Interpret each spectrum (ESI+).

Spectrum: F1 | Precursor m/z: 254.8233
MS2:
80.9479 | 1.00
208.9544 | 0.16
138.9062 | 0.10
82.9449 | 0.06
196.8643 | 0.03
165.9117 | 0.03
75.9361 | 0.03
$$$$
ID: Reads as inorganic or metal-containing ion. Estimated probability 0.80. Retention 20 s.

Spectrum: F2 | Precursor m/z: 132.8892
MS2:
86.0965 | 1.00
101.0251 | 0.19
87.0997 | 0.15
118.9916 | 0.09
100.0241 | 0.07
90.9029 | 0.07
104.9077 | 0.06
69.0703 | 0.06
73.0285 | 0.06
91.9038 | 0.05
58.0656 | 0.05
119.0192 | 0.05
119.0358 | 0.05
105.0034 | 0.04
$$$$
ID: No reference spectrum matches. No formula scored well. Retention 22 s.

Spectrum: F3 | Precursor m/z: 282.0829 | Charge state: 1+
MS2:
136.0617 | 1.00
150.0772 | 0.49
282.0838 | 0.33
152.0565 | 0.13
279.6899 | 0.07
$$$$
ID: Main product ions: 152.0565 C5H6N5O+, 150.0772 C6H8N5+, 136.0617 C5H6N5+. Ion C10H12N5O5+, likely [M+H]+ of C10H11N5O5; structure open. Estimated probability 0.88. Retention 28 s.
Possible structures for C10H11N5O5 [M+H]+ (probability): 9-riburonosyladenine, Nc1ncnc2c1ncn2C1OC(C(=O)O)C(O)C1O (0.39); none of these (0.61)

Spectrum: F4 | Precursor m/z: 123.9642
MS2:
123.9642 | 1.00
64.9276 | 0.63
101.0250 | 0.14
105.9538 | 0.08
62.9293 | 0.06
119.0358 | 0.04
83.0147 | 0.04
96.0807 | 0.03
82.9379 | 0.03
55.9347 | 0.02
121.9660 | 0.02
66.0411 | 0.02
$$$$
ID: Reads as inorganic or metal-containing ion. Estimated probability 0.80. Retention 29 s.

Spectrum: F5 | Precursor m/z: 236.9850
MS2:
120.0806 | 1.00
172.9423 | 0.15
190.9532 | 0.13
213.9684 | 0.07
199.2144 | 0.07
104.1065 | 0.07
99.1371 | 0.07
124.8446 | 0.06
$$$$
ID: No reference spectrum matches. No formula scored well. Retention 36 s.

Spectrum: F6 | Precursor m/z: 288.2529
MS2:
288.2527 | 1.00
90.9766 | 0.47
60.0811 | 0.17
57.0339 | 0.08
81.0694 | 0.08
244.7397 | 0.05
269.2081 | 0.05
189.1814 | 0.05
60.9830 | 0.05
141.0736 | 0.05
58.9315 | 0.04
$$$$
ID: Peaks explained: 81.0694 C6H9+, 60.0811 C3H10N+, 57.0339 C3H5O+. Ion formula probably C16H34NO3+. Retention 213 s.

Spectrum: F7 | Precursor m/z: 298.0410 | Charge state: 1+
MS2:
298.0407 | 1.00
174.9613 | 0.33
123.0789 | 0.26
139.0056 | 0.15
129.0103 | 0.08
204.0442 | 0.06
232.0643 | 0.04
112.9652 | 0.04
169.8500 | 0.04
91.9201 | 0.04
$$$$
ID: Assigned ions: 174.9613 C6H4ClO2S+, 139.0056 C6H4ClN2+, 129.0103 C6H6ClO+. [M+H]+ of C12H12ClN3O2S, probably 4-chloro-N-(4,6-dimethylpyrimidin-2-yl)benzenesulfonamide, Cc1cc(C)nc(NS(=O)(=O)c2ccc(Cl)cc2)n1. Estimated probability 0.70. Retention 241 s.
Possible structures for C12H12ClN3O2S [M+H]+ (probability): 4-chloro-N-(4,6-dimethylpyrimidin-2-yl)benzenesulfonamide, Cc1cc(C)nc(NS(=O)(=O)c2ccc(Cl)cc2)n1 (0.70); none of these (0.30)

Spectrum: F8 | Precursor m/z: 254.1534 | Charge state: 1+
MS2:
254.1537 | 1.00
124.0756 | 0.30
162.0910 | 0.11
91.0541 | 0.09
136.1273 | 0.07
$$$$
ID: Main product ions: 162.0910 C10H12NO+, 124.0756 C7H10NO+. Ion C17H20NO+, likely [M+H]+ of C17H19NO; structure open. Estimated probability 0.73. Retention 330 s.
Possible structures for C17H19NO [M+H]+ (probability): Cc1ccc2c(c1)C(Nc1ccc(C)c(O)c1)CC2 (0.11); 2-methoxy-6-[(E)-2-methyl-3-phenylprop-1-enyl]aniline, COc1cccc(C=C(C)Cc2ccccc2)c1N (0.07); 5-methoxy-2-(1,2,3,4-tetrahydronaphthalen-2-yl)aniline, COc1ccc(C2CCc3ccccc3C2)c(N)c1 (in silico) (0.06); none of these (0.76)

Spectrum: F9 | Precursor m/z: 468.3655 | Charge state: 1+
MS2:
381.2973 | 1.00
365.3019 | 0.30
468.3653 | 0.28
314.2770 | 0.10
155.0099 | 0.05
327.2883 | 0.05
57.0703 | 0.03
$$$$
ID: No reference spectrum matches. Formula candidates: C25H51NNaO5+ (72% of fragment height). Retention 383 s.

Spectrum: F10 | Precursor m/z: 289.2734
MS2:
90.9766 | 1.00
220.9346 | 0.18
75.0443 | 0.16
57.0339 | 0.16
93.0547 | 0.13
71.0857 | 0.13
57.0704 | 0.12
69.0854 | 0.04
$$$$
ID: Peaks explained: 75.0443 C3H7O2+, 57.0339 C3H5O+. The ion is C17H37O3+. Much of the strong signal is not assigned to this ion. Retention 384 s.

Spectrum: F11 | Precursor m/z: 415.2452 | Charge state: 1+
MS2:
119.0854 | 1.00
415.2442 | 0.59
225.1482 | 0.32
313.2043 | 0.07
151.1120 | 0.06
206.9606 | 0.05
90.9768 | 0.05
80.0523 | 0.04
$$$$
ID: Ion formula probably C23H36NaO5+. Another ion of the same compound would help confirm this. Estimated probability 0.76. Retention 468 s.

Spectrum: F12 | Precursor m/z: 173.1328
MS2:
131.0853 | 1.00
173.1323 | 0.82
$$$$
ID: Ion formula probably C13H17+. A better scan would help confirm this. Estimated probability 0.74. Retention 529 s.

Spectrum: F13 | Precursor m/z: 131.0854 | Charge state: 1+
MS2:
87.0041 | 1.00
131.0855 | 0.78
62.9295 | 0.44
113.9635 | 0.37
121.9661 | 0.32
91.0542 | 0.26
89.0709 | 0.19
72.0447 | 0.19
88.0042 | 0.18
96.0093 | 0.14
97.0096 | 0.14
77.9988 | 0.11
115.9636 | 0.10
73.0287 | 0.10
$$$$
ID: Ion formula probably C10H11+. Possibly formed in the source. Much of the strong signal is not assigned to this ion. Retention 531 s.

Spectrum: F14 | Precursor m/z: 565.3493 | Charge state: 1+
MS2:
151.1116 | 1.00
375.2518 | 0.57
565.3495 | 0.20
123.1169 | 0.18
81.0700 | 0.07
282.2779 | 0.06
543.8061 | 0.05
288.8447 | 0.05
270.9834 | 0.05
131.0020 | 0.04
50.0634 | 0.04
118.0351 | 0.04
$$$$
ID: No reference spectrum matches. No formula scored well. Small ions: 151.1116 C10H15O+, 123.1169 C9H15+, 81.0700 C6H9+. Retention 586 s.

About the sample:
Source given for the study: environmental samples
Mass spectrometer: Q Exactive
This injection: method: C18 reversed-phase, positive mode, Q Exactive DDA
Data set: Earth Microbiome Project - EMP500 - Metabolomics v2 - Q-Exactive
